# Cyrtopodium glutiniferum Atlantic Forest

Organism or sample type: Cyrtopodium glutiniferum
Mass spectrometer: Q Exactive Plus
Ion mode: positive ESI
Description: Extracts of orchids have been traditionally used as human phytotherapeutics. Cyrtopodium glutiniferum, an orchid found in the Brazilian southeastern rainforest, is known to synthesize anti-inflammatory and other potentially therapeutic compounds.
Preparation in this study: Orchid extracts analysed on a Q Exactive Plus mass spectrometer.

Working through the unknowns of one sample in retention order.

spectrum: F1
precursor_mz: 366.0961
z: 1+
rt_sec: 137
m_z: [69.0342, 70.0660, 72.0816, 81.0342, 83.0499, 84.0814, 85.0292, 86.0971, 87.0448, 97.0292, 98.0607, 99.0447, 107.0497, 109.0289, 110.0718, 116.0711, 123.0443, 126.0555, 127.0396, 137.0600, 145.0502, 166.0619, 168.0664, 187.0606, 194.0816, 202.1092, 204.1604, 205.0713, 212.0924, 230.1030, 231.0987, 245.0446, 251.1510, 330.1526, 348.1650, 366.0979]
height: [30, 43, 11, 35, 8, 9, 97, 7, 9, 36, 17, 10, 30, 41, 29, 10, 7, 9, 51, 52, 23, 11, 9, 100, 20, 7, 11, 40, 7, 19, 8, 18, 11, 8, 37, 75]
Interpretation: Low-mass fragments fit 168.0664 C8H10NO3+, 145.0502 C6H9O4+, 127.0396 C6H7O3+, 126.0555 C6H8NO2+, 123.0443 C7H7O2+, 116.0711 C5H10NO2+, 110.0718 C5H8N3+, 109.0289 C6H5O2+, 107.0497 C7H7O+, 99.0447 C5H7O2+, 98.0607 C5H8NO+, 97.0292 C5H5O2+, 87.0448 C4H7O2+, 86.0971 C5H12N+, 85.0292 C4H5O2+, 84.0814 C5H10N+, 83.0499 C5H7O+, 81.0342 C5H5O+, 72.0816 C4H10N+, 70.0660 C4H8N+, 69.0342 C4H5O+. No formula scored well. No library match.

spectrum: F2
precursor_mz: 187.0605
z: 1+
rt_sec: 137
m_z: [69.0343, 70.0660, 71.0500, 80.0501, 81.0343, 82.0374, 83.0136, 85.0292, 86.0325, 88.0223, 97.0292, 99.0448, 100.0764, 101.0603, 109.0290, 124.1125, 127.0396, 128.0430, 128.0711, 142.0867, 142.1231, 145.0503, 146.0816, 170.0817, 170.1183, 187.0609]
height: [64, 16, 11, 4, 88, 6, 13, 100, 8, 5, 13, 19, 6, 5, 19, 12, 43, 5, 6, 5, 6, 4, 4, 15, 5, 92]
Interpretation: Mass differences fit C2H4O2 to 127.0396. Low-mass fragments fit 127.0396 C6H7O3+, 109.0290 C6H5O2+, 101.0603 C5H9O2+, 99.0448 C5H7O2+, 97.0292 C5H5O2+, 85.0292 C4H5O2+, 83.0136 C4H3O2+, 81.0343 C5H5O+. No formula scored well. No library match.

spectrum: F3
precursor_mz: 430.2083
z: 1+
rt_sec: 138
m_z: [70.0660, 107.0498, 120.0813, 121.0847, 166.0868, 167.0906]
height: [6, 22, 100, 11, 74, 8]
ion: ["C4H8N+", "C7H7O+", "C8H10N+", null, "C9H12NO2+", null]
Interpretation: Tentative composition C20H32NO9+. Another ion of the same compound would help confirm this.

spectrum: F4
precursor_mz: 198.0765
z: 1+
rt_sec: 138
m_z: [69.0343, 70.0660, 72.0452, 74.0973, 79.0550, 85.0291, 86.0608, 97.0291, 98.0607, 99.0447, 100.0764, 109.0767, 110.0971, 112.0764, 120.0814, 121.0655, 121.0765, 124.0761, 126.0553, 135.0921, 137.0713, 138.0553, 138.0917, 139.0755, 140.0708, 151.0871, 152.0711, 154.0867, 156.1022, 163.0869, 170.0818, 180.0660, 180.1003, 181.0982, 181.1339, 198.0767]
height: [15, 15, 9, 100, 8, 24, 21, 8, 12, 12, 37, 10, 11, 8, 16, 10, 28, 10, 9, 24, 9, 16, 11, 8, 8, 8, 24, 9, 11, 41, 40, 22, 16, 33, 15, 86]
ion: ["C4H5O+", "C4H8N+", "C3H6NO+", null, "C6H7+", "C4H5O2+", "C4H8NO+", "C5H5O2+", "C5H8NO+", "C5H7O2+ (C4H5NO2 lost)", "C5H10NO+ (C4H2O3 lost)", null, "C7H12N+ (C2O4 lost)", "C6H10NO+ (C3H2O3 lost)", "C8H10N+ (CH2O4 lost)", "C8H9O+ (CH3NO3 lost)", null, "C7H10NO+ (C2H2O3 lost)", "C6H8NO2+ (C3H4O2 lost)", null, null, "C7H8NO2+ (C2H4O2 lost)", null, "C8H11O2+ (CHNO2 lost)", "C7H10NO2+ (C2H2O2 lost)", null, "C8H10NO2+ (CH2O2 lost)", "C8H12NO2+ (CO2 lost)", null, null, "C8H12NO3+ (CO lost)", "C9H10NO3+ (H2O lost)", null, null, null, "C9H12NO4+ (precursor)"]
Interpretation: The ion is C9H12NO4+.

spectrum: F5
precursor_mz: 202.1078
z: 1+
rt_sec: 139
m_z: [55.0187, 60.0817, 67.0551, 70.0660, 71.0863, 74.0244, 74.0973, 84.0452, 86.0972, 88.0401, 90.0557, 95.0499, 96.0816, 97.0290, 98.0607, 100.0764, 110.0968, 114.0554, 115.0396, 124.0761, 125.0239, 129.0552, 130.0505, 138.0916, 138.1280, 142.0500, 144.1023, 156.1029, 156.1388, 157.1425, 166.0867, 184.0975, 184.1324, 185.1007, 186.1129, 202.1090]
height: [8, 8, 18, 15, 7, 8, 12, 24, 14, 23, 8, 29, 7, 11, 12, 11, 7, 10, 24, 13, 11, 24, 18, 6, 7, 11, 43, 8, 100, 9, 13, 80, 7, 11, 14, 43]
ion: ["C3H3O+", "C3H10N+", "C5H7+", "C4H8N+", "C5H11+", "C2H4NO2+", "C4H12N+", "C4H6NO+", "C5H12N+", "C3H6NO2+", "C3H8NO2+", "C6H7O+", "C6H10N+", "C5H5O2+", "C5H8NO+", "C5H10NO+", "C7H12N+ (C2H4O4 lost)", "C5H8NO2+ (C4H8O2 lost)", "C5H7O3+ (C4H9NO lost)", "C7H10NO+ (C2H6O3 lost)", "C6H5O3+ (C3H11NO lost)", "C6H9O3+ (C3H7NO lost)", "C5H8NO3+ (C4H8O lost)", "C8H12NO+ (CH2O2 + H2O lost)", null, "C6H8NO3+ (C3H8O lost)", "C7H14NO2+ (C2H2O2 lost)", "C8H14NO2+ (CH2O2 lost)", null, null, "C9H12NO2+ (2 H2O lost)", "C9H14NO3+ (H2O lost)", null, null, null, "C9H16NO4+ (precursor)"]
Interpretation: Ion C9H16NO4+, likely [M+H]+ of C9H15NO4; structure open.

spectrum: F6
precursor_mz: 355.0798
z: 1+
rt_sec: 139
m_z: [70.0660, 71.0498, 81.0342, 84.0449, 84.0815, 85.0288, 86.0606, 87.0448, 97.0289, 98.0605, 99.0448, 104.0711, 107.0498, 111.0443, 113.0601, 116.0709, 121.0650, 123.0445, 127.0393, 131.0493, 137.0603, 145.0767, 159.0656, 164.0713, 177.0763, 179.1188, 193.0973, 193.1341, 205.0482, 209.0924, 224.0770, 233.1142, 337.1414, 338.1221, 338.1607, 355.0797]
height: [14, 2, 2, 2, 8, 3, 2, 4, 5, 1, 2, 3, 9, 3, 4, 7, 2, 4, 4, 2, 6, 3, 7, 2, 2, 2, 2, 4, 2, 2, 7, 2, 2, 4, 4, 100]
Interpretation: Low-mass fragments fit 145.0767 C9H9N2+, 137.0603 C8H9O2+, 127.0393 C6H7O3+, 123.0445 C7H7O2+, 121.0650 C8H9O+, 116.0709 C5H10NO2+, 113.0601 C6H9O2+, 111.0443 C6H7O2+, 107.0498 C7H7O+, 104.0711 C4H10NO2+, 99.0448 C5H7O2+, 98.0605 C5H8NO+, 97.0289 C5H5O2+, 87.0448 C4H7O2+, 86.0606 C4H8NO+, 85.0288 C4H5O2+, 84.0815 C5H10N+, 84.0449 C4H6NO+, 81.0342 C5H5O+, 71.0498 C4H7O+. No formula scored well. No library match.

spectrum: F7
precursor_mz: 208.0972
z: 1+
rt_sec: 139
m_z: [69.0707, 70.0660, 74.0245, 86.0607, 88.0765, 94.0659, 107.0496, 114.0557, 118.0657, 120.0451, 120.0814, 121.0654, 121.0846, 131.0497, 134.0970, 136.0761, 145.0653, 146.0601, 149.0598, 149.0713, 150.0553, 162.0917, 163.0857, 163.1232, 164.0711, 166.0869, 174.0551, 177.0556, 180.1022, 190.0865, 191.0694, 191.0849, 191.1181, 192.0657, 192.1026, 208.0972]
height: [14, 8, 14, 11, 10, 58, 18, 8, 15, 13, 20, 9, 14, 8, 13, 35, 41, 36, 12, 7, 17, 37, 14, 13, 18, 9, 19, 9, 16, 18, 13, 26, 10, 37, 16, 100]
ion: ["C5H9+", "C4H8N+", "C2H4NO2+", "C4H8NO+", "C4H10NO+", "C6H8N+", "C7H7O+", "C5H8NO2+ (C6H6O lost)", "C8H8N+ (C3H6O3 lost)", "C7H6NO+ (C4H8O2 lost)", "C8H10N+ (C3H4O3 lost)", "C8H9O+ (C3H5NO2 lost)", null, "C9H7O+ (C2H7NO2 lost)", "C9H12N+ (C2H2O3 lost)", "C8H10NO+ (C3H4O2 lost)", "C10H9O+ (CH5NO2 lost)", "C9H8NO+ (C2H6O2 lost)", "C9H9O2+ (C2H5NO lost)", null, "C8H8NO2+ (C3H6O lost)", "C10H12NO+ (CH2O2 lost)", null, null, "C9H10NO2+ (C2H4O lost)", "C9H12NO2+ (C2H2O lost)", "C10H8NO2+ (CH6O lost)", "C10H9O3+ (CH5N lost)", "C10H14NO2+ (CO lost)", "C11H12NO2+ (H2O lost)", null, null, null, "C10H10NO3+ (CH4 lost)", null, "C11H14NO3+ (precursor)"]
Interpretation: Ion C11H14NO3+, likely [M+H]+ of C11H13NO3; structure open.

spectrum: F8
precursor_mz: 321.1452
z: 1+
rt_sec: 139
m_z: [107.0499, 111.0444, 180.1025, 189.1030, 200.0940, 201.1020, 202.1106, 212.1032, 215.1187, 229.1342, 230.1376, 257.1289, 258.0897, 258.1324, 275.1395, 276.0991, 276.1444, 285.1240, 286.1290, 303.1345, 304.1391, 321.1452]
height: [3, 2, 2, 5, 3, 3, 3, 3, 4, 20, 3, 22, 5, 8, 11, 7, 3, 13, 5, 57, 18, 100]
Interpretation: Ion C16H21N2O5+, likely [M+H]+ of C16H20N2O5; structure open.

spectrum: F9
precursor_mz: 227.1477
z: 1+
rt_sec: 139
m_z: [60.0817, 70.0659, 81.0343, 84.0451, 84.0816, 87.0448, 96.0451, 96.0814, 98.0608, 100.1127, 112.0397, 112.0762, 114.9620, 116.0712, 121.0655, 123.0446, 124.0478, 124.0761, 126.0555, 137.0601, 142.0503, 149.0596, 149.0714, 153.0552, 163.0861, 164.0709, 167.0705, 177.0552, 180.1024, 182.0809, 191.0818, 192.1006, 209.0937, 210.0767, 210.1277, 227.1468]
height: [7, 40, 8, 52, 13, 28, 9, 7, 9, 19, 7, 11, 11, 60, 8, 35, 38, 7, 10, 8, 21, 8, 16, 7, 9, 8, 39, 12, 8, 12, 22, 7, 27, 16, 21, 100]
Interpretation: Low-mass fragments fit 116.0712 C5H10NO2+, 100.1127 C6H14N+, 84.0816 C5H10N+, 81.0343 C5H5O+, 70.0659 C4H8N+. No formula scored well. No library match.

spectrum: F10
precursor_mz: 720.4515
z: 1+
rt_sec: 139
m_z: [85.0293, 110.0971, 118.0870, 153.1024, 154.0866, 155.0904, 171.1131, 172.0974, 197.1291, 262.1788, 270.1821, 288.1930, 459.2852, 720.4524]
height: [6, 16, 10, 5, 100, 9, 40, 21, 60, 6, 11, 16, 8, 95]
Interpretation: Low-mass fragments fit 172.0974 C8H14NO3+, 154.0866 C8H12NO2+, 118.0870 C5H12NO2+, 110.0971 C7H12N+, 85.0293 C4H5O2+. No formula scored well. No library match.

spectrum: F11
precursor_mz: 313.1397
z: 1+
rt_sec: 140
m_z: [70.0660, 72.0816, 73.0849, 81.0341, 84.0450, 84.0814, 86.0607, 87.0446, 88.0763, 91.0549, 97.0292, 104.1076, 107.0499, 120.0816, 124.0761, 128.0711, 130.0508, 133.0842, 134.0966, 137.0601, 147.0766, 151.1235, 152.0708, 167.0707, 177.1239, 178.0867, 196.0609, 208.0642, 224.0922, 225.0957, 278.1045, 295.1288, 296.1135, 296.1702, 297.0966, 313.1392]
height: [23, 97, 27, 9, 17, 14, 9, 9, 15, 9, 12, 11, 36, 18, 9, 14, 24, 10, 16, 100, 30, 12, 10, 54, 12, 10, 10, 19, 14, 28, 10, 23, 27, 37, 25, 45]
ion: ["C4H8N+", "C4H10N+", null, "C5H5O+", "C4H6NO+", "C5H10N+", "C4H8NO+", "C4H7O2+", "C4H10NO+", "C7H7+", "C5H5O2+", "C5H14NO+", "C7H7O+", "C8H10N+", "C7H10NO+", "C6H10NO2+", "C5H8NO3+", null, "C9H12N+", "C8H9O2+", "C5H11N2O3+", "C9H15N2+", "C8H10NO2+", "C9H11O3+", "C7H17N2O3+", "C10H12NO2+", "C9H10NO4+", "C13H8N2O+•", "C11H14NO4+ (C3H7NO2 lost)", null, "C14H16NO5+ (H2O + NH3 lost)", null, "C14H18NO6+ (NH3 lost)", null, null, "C14H21N2O6+ (precursor)"]
Interpretation: Ion C14H21N2O6+, likely [M+H]+ of C14H20N2O6; structure open.
Structure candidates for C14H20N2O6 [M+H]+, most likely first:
  COc1cc(CNC(CCC(N)=O)C(=O)O)cc(OC)c1O (0.10)
  other (0.90)

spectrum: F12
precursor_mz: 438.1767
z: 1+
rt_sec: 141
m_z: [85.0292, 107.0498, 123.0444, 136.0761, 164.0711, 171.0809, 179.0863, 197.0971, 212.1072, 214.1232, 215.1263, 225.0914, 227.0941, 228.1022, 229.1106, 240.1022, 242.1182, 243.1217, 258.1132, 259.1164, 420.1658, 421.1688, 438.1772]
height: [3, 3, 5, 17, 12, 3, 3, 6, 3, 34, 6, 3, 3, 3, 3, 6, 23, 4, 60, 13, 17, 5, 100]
ion: ["C4H5O2+", "C7H7O+", "C7H7O2+", "C8H10NO+", "C9H10NO2+", "C12H11O+", "C14H11+", "C14H13O+", "C14H14NO+", "C14H16NO+", null, "C15H13O2+", null, "C14H14NO2+", null, null, "C15H16NO2+", null, "C15H16NO3+", null, null, null, "C21H28NO9+ (precursor)"]
Interpretation: Ion C21H28NO9+, likely [M+H]+ of C21H27NO9; structure open.

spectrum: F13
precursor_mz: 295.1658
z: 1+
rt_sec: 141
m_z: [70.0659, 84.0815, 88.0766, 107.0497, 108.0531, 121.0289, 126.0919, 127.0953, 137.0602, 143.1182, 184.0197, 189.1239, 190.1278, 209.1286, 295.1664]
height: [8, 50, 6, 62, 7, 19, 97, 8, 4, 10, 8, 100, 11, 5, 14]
ion: ["C4H8N+", "C5H10N+", "C4H10NO+", "C7H7O+", null, "C7H5O2+", "C7H12NO+", null, "C8H9O2+", "C7H15N2O+", null, "C8H17N2O3+", null, null, "C15H23N2O4+ (precursor)"]
Interpretation: Tentatively CC(=O)NC(CCCCNCc1ccccc1O)C(=O)O or a related isomer (C15H22N2O4, [M+H]+). Likely class: Carboxylic acids and derivatives.

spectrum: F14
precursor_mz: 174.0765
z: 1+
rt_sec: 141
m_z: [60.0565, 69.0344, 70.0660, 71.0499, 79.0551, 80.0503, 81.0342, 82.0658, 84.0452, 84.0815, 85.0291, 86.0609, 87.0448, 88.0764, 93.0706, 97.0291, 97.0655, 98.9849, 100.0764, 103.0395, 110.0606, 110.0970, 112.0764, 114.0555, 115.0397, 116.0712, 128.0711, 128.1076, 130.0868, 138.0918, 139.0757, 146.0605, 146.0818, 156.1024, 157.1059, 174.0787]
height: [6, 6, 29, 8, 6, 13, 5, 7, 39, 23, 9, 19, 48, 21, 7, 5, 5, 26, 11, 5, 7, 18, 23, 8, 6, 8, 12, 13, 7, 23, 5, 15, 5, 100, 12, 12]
ion: [null, "C4H5O+", "C4H8N+", "C4H7O+", "C6H7+ (CH5NO4 lost)", "C5H6N+ (C2H6O4 lost)", "C5H5O+ (C2H7NO3 lost)", "C5H8N+ (C2H4O4 lost)", "C4H6NO+ (C3H6O3 lost)", "C5H10N+ (C2H2O4 lost)", "C4H5O2+ (C3H7NO2 lost)", "C4H8NO+ (C3H4O3 lost)", "C4H7O2+ (C3H5NO2 lost)", "C4H10NO+ (C3H2O3 lost)", null, "C5H5O2+ (C2H7NO2 lost)", "C6H9O+ (CH3NO3 lost)", null, "C5H10NO+ (C2H2O3 lost)", "C4H7O3+ (C3H5NO lost)", "C6H8NO+ (CH2O2 + H2O lost)", null, "C6H10NO+ (CH2O3 lost)", "C5H8NO2+ (C2H4O2 lost)", "C5H7O3+ (C2H5NO lost)", "C5H10NO2+ (C2H2O2 lost)", "C6H10NO2+ (CH2O2 lost)", null, "C6H12NO2+ (CO2 lost)", null, null, null, "C6H12NO3+ (CO lost)", null, null, "C7H12NO4+ (precursor)"]
Interpretation: The ion is C7H12NO4+.

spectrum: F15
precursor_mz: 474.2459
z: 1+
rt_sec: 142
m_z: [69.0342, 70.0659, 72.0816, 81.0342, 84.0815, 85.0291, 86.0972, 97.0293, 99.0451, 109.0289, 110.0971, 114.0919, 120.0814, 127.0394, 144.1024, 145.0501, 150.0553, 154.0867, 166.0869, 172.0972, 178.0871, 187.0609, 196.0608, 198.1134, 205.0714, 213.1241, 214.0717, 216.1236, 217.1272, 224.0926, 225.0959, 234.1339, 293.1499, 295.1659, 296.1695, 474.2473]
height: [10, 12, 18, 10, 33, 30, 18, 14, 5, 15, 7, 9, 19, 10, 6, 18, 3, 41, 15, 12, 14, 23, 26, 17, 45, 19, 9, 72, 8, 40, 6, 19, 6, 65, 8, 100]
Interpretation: Low-mass fragments fit 154.0867 C8H12NO2+, 145.0501 C6H9O4+, 144.1024 C7H14NO2+, 127.0394 C6H7O3+, 120.0814 C8H10N+, 114.0919 C6H12NO+, 110.0971 C7H12N+, 109.0289 C6H5O2+, 97.0293 C5H5O2+, 86.0972 C5H12N+, 85.0291 C4H5O2+, 84.0815 C5H10N+, 81.0342 C5H5O+, 72.0816 C4H10N+, 70.0659 C4H8N+, 69.0342 C4H5O+. No formula scored well. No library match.

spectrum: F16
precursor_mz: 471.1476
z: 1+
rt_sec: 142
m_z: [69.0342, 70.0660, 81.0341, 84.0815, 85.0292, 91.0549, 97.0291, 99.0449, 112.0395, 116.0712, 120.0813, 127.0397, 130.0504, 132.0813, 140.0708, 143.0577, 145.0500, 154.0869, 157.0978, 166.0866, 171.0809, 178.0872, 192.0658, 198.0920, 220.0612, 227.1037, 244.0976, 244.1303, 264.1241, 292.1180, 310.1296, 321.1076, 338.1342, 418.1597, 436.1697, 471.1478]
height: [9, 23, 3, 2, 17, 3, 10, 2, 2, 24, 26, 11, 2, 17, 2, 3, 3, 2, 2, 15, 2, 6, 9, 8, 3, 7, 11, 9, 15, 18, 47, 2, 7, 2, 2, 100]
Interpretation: Low-mass fragments fit 157.0978 C7H13N2O2+, 145.0500 C6H9O4+, 132.0813 C9H10N+, 127.0397 C6H7O3+, 120.0813 C8H10N+, 116.0712 C5H10NO2+, 97.0291 C5H5O2+, 91.0549 C7H7+, 85.0292 C4H5O2+, 81.0341 C5H5O+, 69.0342 C4H5O+. Formula candidates: C17H23N6O10+ (score 0.13, explains 84%). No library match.
